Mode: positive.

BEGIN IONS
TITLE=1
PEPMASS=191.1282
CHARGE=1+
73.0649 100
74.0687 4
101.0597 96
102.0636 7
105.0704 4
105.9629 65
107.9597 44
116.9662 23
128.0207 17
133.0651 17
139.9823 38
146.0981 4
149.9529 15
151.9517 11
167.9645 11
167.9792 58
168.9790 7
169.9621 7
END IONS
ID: Ion formula C9H19O4+; adduct and structure open. A better scan would help confirm this. Some main peaks are unassigned, so the spectrum may be mixed. Retention 2.7 min.

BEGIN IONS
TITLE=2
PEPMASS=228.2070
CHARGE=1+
55.9351 6
57.0707 4 C4H9+
72.0810 100 C4H10N+
105.9347 7
123.9466 5
128.9509 11
135.9471 5
146.9613 11
156.1382 59 C9H18NO+
157.1435 5
163.9401 37
181.9509 23
183.1492 54 C10H19N2O+
184.1549 6
186.9590 11
211.1300 5
END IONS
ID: Best ion formula, uncertain: C12H26N3O+. A better scan would help confirm this. Confidence 0.90. Retention 2.8 min.

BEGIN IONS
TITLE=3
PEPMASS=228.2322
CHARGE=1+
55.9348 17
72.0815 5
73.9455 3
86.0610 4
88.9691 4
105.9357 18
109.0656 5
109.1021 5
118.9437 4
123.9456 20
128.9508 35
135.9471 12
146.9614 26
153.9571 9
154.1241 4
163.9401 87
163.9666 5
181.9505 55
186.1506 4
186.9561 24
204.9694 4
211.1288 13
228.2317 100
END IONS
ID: Likely inorganic or metal-containing ion. Confidence 0.80. Retention 2.8 min.

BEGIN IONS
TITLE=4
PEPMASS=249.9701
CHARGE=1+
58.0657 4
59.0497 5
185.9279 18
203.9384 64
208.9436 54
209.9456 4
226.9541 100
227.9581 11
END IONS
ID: Likely inorganic or metal-containing ion. Confidence 0.80. Retention 2.9 min.

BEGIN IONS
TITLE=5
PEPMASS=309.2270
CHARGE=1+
57.0342 10 C3H5O+
59.0495 100 C3H7O+
85.0284 53 C4H5O2+
93.0704 4 C7H9+
117.0921 18
121.1022 5
123.1176 5 C9H15+
149.0974 5
156.0132 5
167.1090 11
251.1307 12
286.9253 11
END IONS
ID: Tentatively PPG (5), CC(O)COC(C)COC(C)COC(C)COC(C)CO (C15H32O6, [M+H]+). Class: Organooxygen compounds. Confidence 0.58. Retention 2.8 min.
Possible structures for C15H32O6 [M+H]+ (probability): PPG (5), CC(O)COC(C)COC(C)COC(C)COC(C)CO, p=0.58; CC(O)COCC(C)OC(C)COCC(C)OC(C)CO, p=0.03; none of these, p=0.39

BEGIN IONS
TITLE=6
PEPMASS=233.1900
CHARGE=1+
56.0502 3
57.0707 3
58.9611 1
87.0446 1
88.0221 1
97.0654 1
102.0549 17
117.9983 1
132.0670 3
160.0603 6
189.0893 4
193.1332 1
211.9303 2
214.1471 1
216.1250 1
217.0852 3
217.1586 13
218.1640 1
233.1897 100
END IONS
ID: Best ion formula, uncertain: C16H25O+. This spectrum alone may not be enough to confirm it. Retention 2.9 min.

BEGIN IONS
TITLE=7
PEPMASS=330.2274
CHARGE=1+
60.0811 15 C3H10N+
67.0545 18 C5H7+
85.0292 11 C4H5O2+
109.1012 100 C8H13+
110.1056 9
127.1118 45 C8H15O+
128.1153 5
144.1036 6
169.1246 8
271.1568 9
291.0322 7
330.2267 95 C17H32NO5+ (precursor)
END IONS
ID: Likely formula C17H31NO5 ([M+H]+, ion C17H32NO5+). Confidence 0.90. Retention 2.8 min.

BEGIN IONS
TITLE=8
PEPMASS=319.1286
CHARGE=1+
81.0704 4 C6H9+
123.1179 11
162.0567 9
167.1069 5 C10H15O2+
227.1199 7
228.1037 6
240.0927 6
241.0992 10
255.1126 100 C15H15N2O2+
256.0999 67
256.1187 19
257.1024 8
257.1315 5
283.1108 22
284.0947 22
301.1170 41 C16H17N2O4+
302.1005 82 C16H16NO5+
303.1077 10
END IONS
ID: Best ion formula, uncertain: C16H19N2O5+. This ion alone may not settle the call. Confidence 0.84. Retention 2.8 min.

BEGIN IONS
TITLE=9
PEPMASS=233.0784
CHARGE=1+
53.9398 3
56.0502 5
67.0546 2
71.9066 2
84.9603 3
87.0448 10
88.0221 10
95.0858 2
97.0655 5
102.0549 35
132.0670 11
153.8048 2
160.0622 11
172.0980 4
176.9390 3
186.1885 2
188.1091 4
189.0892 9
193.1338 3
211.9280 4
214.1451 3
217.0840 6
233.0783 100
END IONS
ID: Ion formula C11H14NaO4+; adduct and structure open. This ion alone may not settle the call. Retention 2.8 min.

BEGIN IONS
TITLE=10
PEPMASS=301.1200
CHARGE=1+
227.0821 9 C13H11N2O2+
227.1175 16 C14H15N2O+
240.0886 7
241.0961 6 C14H13N2O2+
255.1123 100 C15H15N2O2+
256.1173 18
283.1066 9 C16H15N2O3+
301.1173 14 C16H17N2O4+ (precursor)
END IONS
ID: Likely formula C16H16N2O4 ([M+H]+, ion C16H17N2O4+). Confidence 0.83. Retention 2.9 min.
Possible structures for C16H16N2O4 [M+H]+ (probability): C=CC1=C(C)C(=CC2=C(C)C(=CCC(=O)O)C(=O)N2)NC1=O (in silico), p=0.05; C=CC1=C(C)C(=O)NC1=CC1=C(C)C(=CCC(=O)O)C(=O)N1 (in silico), p=0.05; none of these, p=0.90

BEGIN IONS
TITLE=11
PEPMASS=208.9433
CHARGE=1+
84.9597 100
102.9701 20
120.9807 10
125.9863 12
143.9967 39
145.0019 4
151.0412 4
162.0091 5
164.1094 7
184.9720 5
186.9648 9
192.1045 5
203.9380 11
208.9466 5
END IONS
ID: Likely inorganic or metal-containing ion. Confidence 0.80. Retention 2.8 min.

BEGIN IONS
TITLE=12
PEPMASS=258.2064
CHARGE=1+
88.0392 100 C3H6NO2+
144.1020 38 C7H14NO2+
172.9541 7
194.9441 11
212.9527 5
217.9606 8
234.9527 5
258.2080 6 C14H28NO3+ (precursor)
END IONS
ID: Likely formula C14H27NO3 ([M+H]+, ion C14H28NO3+). Class: Carboxylic acids and derivatives. A better scan would help confirm this. Confidence 0.71. Retention 2.8 min.

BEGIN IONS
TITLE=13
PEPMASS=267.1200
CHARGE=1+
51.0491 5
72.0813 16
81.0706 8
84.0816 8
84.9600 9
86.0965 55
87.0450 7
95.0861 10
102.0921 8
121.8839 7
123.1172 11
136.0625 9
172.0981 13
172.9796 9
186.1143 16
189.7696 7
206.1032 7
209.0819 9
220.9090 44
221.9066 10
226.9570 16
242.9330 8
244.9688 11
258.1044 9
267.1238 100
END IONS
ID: Fragments with one fitting formula: 123.1172 C9H15+, 102.0921 C5H12NO+, 95.0861 C7H11+, 87.0450 C4H7O2+, 86.0965 C5H12N+, 81.0706 C6H9+, 72.0813 C4H10N+. Commonly read as 86.0965 (leucine or isoleucine immonium), though other structures fit. No formula scored well. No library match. Retention 2.8 min.

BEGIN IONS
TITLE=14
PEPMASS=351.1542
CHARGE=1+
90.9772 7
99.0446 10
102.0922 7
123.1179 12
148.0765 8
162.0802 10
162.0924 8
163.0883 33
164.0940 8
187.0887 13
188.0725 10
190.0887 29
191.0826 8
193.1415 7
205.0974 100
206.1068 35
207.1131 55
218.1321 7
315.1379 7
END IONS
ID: Mass differences fit C6H10O4 to 205.0974. Fragments with one fitting formula: 102.0922 C5H12NO+, 99.0446 C5H7O2+. No formula scored well. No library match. Retention 2.8 min.

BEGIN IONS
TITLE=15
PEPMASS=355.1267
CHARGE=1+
51.9865 5
59.0498 6 C3H7O+
65.8932 5
81.0702 7 C6H9+
132.1443 8
189.2123 8
210.9619 6
279.1136 28 C17H15N2O2+
308.9030 12
323.0990 100 C16H16N2NaO4+
324.1073 12 C16H17N2NaO4+•
349.8853 7
END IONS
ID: Likely formula C17H20N2O5 ([M+Na]+, ion C17H20N2NaO5+). Confidence 0.71. Retention 2.9 min.

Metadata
Source: Homo sapiens
Acquired on: Q Exactive
Preparation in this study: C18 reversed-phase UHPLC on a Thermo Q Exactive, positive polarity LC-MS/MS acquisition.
Method: C18 RP-UHPLC, positive mode, Q Exactive
Material: blood plasma
Data set: ONR HumanStudy
Keywords: Sleep
MassIVE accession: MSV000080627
